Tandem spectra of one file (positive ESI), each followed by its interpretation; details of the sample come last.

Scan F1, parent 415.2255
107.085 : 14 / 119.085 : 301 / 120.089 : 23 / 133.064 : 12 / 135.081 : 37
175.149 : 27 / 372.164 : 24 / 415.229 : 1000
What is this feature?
Ranked ion formulas (unconfirmed): C20H35N2O5S+ (62% of fragment height). RT = 3.7 min

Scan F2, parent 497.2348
81.070 : 28 C6H9+ / 95.087 : 35 / 105.068 : 23 / 119.085 : 84 C9H11+ / 133.101 : 80 C10H13+
147.117 : 27 C11H15+ / 171.138 : 44 C10H19O2+ / 175.147 : 217 C13H19+ / 176.149 : 26 / 377.194 : 46
437.215 : 208 / 438.219 : 52 / 495.255 : 163 / 497.235 : 1000 C23H38NaO10+ (precursor)
Which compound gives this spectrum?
Tentative composition C23H38NaO10+. Confidence 0.68. RT = 3.6 min

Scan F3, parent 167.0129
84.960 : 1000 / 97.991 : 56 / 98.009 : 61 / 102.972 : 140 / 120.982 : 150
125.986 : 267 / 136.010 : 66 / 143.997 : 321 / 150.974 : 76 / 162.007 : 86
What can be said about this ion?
Likely inorganic or metal-containing ion. Confidence 0.80. RT = 2.0 min

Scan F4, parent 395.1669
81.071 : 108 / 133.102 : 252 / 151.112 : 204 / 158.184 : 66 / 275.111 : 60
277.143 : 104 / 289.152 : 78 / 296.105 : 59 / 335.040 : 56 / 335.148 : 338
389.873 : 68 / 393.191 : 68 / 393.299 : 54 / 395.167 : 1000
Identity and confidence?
Tentative composition C18H28NaO8+. RT = 3.3 min

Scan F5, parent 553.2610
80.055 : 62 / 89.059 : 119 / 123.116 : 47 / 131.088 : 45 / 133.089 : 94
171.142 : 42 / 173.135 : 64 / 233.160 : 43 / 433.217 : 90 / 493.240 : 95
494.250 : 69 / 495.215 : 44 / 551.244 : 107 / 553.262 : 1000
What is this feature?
Tentative composition C26H42NaO11+. A better scan would help confirm this. RT = 3.5 min

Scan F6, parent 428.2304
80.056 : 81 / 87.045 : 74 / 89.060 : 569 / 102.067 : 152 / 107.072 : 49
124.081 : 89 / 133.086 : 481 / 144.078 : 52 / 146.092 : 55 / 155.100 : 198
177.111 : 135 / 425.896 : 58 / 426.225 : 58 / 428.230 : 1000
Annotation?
No annotation. RT = 2.5 min

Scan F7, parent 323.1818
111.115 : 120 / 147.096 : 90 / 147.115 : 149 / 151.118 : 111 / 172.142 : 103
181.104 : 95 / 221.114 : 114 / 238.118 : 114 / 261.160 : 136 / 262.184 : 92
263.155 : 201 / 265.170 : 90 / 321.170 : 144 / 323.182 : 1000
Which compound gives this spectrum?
Tentative composition C16H28NaO5+. A better scan would help confirm this. RT = 3.6 min

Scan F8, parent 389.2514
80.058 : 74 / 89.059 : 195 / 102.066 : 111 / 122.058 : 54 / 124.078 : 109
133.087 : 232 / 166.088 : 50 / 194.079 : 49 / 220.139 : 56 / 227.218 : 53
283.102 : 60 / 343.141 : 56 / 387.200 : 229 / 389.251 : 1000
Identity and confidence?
Unknown. RT = 2.6 min

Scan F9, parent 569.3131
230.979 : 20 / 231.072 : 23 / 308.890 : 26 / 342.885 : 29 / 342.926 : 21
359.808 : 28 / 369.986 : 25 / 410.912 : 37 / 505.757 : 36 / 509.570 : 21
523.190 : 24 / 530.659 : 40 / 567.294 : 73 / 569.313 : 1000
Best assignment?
Tentative composition C24H50NaO13+. This ion alone may not settle the call. RT = 2.2 min

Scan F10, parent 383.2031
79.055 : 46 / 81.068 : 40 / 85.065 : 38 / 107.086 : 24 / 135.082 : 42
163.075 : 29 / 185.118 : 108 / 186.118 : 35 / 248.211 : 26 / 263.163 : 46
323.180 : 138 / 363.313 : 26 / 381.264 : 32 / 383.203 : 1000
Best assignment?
Precursor loses C2H4O2 to 323.180. RT = 3.7 min

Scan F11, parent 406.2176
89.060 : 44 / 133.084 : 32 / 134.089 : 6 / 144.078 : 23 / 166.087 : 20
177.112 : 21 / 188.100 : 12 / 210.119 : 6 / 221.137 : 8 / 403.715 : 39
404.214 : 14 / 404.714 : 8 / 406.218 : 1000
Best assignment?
Unassigned. RT = 2.5 min

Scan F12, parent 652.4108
87.043 : 227 C4H7O2+ / 89.060 : 751 C4H9O2+ / 133.085 : 798 C6H13O3+ / 134.090 : 126 / 175.095 : 72 C8H15O4+
177.111 : 418 C8H17O4+ / 219.121 : 71 / 221.135 : 164 / 327.205 : 100 / 353.210 : 74 C23H29O3+
591.359 : 78 C26H55O14+ loss of C2H7NO / 635.384 : 1000 C28H59O15+ loss of NH3 / 636.383 : 308 / 652.411 : 787 C28H62NO15+ (precursor)
Annotation?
[M+NH4]+ of C28H58O15, probably HO-PEG14-OH, OCCOCCOCCOCCOCCOCCOCCOCCOCCOCCOCCOCCOCCOCCO. Class: Organooxygen compounds. Confidence 0.74. RT = 2.4 min.
Possible structures for C28H58O15 [M+NH4]+ (probability): HO-PEG14-OH, OCCOCCOCCOCCOCCOCCOCCOCCOCCOCCOCCOCCOCCOCCO 0.74; none of these 0.26

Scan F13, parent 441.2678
80.056 : 464 / 89.059 : 1000 C4H9O2+ / 90.060 : 124 / 102.068 : 525 / 124.081 : 299
133.085 : 645 C6H13O3+ / 133.148 : 104 / 144.079 : 120 / 146.091 : 115 / 177.114 : 391
251.077 : 129 / 296.142 : 109 / 373.213 : 134 / 412.761 : 104
Which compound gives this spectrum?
Tentative composition C20H41O10+. A better scan would help confirm this. Confidence 0.81. RT = 2.9 min.
Possible structures (probability): decaethylene glycol, OCCOCCOCCOCCOCCOCCOCCOCCOCCOCCO as [M+H-H2O]+ 0.30; 1,4,7,10,13,16,19,22,25,28-decaoxacyclotriacontane, C1COCCOCCOCCOCCOCCOCCOCCOCCOCCO1 as [M+H]+ 0.05; none of these 0.65

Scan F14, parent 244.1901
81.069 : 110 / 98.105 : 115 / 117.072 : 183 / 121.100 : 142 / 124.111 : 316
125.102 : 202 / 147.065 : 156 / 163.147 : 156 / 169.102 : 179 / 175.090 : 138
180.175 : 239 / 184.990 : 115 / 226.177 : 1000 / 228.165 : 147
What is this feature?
Composition C13H26NO3+; not identified further. RT = 3.0 min

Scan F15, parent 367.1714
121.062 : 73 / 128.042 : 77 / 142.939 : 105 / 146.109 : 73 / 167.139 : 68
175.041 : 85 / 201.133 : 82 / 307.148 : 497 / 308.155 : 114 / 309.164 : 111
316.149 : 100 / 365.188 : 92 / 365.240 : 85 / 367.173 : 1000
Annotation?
Tentative composition C17H28NaO7+. A better scan would help confirm this. RT = 3.0 min

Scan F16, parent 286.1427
86.098 : 81 / 88.075 : 318 C4H10NO+ loss of C13H10O2 / 95.086 : 67 C7H11+ loss of C10H9NO3 / 106.086 : 438 C4H12NO2+ loss of C13H8O / 113.058 : 69
115.053 : 201 / 116.052 : 65 / 135.043 : 341 C8H7O2+ loss of C9H13NO / 143.045 : 102 / 159.046 : 127
173.064 : 99 / 201.053 : 588 C12H9O3+ loss of C5H11N / 249.222 : 81 / 286.144 : 1000 C17H20NO3+ (precursor)
What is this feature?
[M+H]+ of C17H19NO3, probably Piperine, O=C(C=CC=Cc1ccc2c(c1)OCO2)N1CCCCC1. Class: Benzodioxoles. A better scan would help confirm this. Confidence 0.80. RT = 3.7 min.
Possible structures for C17H19NO3 [M+H]+ (probability): Piperine, O=C(C=CC=Cc1ccc2c(c1)OCO2)N1CCCCC1 0.80; none of these 0.20

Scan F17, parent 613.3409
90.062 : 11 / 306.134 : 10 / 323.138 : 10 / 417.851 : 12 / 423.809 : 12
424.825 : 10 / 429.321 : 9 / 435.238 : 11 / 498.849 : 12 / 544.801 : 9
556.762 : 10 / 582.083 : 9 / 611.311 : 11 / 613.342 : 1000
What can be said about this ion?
Composition C26H54NaO14+; not identified further. This ion alone may not settle the call. RT = 2.1 min

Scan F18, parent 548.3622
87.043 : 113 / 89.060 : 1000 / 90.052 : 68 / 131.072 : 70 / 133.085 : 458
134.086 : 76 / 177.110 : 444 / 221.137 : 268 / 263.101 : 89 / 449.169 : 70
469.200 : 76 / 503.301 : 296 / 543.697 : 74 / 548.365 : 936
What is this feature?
Unassigned. RT = 1.2 min

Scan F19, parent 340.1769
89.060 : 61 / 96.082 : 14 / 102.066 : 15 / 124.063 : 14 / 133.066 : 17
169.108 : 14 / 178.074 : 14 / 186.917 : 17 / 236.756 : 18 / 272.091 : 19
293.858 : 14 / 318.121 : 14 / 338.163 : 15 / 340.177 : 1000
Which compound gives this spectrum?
Unassigned. RT = 2.3 min

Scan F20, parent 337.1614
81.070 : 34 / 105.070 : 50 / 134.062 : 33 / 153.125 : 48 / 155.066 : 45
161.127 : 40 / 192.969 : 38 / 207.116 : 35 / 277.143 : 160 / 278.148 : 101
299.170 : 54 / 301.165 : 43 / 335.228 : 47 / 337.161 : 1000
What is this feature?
Tentative composition C16H26NaO6+. RT = 3.5 min

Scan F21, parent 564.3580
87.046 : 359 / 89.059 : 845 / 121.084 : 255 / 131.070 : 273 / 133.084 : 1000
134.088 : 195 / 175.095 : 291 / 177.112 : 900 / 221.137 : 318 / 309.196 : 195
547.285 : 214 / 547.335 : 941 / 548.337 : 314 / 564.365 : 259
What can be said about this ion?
Composition C24H54NO13+; not identified further. RT = 1.5 min

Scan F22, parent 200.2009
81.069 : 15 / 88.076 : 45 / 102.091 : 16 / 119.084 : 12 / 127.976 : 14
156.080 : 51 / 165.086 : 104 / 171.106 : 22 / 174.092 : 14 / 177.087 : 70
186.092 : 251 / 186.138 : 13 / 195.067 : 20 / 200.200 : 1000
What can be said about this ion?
Likely formula C12H25NO ([M+H]+, ion C12H26NO+). RT = 4.2 min

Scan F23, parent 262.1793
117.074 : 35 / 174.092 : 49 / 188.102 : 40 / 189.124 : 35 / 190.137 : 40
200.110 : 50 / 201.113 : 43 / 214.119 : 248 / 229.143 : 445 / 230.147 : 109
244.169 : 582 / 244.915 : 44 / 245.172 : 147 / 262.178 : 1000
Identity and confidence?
Tentative composition C16H24NO2+. A better scan would help confirm this. RT = 4.2 min

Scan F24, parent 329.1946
79.054 : 146 C6H7+ / 83.084 : 42 C6H11+ / 93.069 : 218 C7H9+ / 95.085 : 71 C7H11+ / 98.985 : 53
107.086 : 257 C8H11+ / 121.100 : 118 / 133.102 : 45 C10H13+ loss of C7H16O6 / 147.118 : 60 / 149.132 : 1000 C11H17+ loss of C6H12O6
150.135 : 126 / 189.164 : 134 C14H21+ loss of C3H8O6 / 190.171 : 53
What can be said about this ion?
Likely formula C17H28O6 ([M+H]+, ion C17H29O6+). Confidence 0.87. RT = 3.5 min

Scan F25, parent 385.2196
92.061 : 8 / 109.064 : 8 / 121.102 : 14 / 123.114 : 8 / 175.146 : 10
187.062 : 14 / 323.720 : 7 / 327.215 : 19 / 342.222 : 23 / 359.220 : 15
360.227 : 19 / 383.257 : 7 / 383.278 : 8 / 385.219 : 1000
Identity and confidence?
No confident match or formula. RT = 4.0 min

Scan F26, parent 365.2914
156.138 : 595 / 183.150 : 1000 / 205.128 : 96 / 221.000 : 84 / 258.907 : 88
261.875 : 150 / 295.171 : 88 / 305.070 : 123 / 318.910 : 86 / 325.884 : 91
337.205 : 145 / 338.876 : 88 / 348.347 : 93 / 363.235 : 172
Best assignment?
Composition C20H37N4O2+; not identified further. A better scan would help confirm this. RT = 1.6 min

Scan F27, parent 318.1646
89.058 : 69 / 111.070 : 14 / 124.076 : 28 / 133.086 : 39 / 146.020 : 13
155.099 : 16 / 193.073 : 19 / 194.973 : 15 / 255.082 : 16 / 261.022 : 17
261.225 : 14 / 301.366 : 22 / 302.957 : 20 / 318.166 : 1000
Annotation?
No confident match or formula. RT = 2.3 min

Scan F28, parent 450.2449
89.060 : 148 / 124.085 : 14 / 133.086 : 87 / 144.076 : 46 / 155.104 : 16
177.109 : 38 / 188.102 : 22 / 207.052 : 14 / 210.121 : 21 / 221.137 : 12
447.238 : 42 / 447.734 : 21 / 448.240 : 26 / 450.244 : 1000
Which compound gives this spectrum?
Unassigned. RT = 2.5 min

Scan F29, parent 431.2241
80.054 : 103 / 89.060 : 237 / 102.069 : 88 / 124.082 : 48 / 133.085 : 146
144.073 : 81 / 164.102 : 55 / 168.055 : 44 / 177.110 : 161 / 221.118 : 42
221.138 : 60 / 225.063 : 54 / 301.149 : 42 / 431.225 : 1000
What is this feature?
Unknown. RT = 2.7 min

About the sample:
Source: Homo sapiens
MS platform: maXis
Study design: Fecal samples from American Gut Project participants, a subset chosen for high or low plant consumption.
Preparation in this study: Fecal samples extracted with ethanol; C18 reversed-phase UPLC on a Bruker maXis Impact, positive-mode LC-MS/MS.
Material: feces
Extract: ethanol
Method: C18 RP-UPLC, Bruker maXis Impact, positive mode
Title: AGP high/low plant consumption subset
